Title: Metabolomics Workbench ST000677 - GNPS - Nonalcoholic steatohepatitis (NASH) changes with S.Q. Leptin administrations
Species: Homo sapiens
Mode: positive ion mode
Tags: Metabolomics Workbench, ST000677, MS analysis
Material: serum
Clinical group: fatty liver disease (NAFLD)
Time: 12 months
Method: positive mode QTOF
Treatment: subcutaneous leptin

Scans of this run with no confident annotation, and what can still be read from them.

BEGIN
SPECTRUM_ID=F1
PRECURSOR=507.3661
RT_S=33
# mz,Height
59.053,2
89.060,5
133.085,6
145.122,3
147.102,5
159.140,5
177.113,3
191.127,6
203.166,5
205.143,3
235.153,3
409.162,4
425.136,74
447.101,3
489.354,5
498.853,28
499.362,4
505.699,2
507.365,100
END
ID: By mass alone: 147.102 C7H15O3+, 89.060 C4H9O2+.

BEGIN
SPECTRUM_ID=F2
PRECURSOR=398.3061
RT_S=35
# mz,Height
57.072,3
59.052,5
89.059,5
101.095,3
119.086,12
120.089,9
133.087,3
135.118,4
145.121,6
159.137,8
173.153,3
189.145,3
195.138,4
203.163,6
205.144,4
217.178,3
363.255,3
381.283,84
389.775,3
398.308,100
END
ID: By mass alone: 119.086 C9H11+, 89.059 C4H9O2+.

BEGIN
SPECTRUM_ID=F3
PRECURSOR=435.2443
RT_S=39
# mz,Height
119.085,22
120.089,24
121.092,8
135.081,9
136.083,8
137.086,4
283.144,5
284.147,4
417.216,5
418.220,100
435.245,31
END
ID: Neutral losses: NH3 to 418.220. By mass alone: 135.081 C9H11O+, 119.085 C9H11+.
